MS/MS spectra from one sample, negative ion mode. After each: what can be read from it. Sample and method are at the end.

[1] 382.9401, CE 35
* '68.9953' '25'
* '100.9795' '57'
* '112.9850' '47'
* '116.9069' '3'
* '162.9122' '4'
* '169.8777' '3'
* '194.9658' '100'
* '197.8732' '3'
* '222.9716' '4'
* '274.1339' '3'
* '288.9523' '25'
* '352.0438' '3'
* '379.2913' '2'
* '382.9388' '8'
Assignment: Reads as inorganic or metal-containing ion. Estimated probability 0.80. tR 1.7 min.

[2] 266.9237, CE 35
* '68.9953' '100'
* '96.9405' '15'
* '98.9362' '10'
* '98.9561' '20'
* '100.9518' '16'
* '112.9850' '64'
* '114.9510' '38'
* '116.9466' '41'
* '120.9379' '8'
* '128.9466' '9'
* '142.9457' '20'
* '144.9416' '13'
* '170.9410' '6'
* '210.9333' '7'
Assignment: Reads as inorganic or metal-containing ion. Estimated probability 0.65. tR 1.7 min.

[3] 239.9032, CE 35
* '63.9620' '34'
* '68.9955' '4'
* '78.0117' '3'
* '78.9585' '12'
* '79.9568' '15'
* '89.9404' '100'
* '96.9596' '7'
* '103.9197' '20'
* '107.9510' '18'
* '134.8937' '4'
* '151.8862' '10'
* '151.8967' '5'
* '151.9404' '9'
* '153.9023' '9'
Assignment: Reads as inorganic or metal-containing ion. Estimated probability 0.65. tR 1.9 min.

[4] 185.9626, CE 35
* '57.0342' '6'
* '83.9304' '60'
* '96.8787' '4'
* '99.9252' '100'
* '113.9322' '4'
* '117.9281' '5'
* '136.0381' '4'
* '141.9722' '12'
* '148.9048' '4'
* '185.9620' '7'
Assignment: Reads as inorganic or metal-containing ion. Estimated probability 0.80. tR 2.0 min.

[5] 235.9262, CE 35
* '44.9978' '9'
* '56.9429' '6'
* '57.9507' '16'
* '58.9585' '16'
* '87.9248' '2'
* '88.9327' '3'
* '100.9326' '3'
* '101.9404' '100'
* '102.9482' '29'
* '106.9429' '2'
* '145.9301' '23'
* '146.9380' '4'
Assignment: Reads as inorganic or metal-containing ion. Estimated probability 0.80. tR 2.2 min.

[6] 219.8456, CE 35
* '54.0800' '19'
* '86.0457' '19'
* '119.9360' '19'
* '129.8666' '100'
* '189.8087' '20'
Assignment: Reads as inorganic or metal-containing ion. Estimated probability 0.65. tR 4.5 min.

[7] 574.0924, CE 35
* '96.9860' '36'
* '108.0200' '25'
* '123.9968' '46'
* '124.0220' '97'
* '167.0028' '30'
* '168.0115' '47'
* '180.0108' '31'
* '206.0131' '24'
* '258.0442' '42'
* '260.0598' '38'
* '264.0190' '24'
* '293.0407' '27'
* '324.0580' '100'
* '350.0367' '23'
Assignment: No formula scored well. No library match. tR 5.9 min.

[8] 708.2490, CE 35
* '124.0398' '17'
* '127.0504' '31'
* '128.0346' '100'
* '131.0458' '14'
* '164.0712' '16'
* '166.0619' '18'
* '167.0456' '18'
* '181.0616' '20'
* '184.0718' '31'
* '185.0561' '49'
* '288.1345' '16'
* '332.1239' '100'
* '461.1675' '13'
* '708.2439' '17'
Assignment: No formula scored well. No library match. tR 6.2 min.

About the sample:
Source: Homo sapiens
Mass spectrometer: Thermo Orbitrap Fusion Lumos Tribrid
Study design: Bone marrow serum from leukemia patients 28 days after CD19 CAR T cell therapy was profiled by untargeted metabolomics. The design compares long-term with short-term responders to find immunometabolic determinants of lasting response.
Method: reversed-phase negative
Treatment: CD19 CAR T cell therapy
Clinical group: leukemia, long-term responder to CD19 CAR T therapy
Time: day 28 after CAR T infusion
Material: bone marrow serum
Data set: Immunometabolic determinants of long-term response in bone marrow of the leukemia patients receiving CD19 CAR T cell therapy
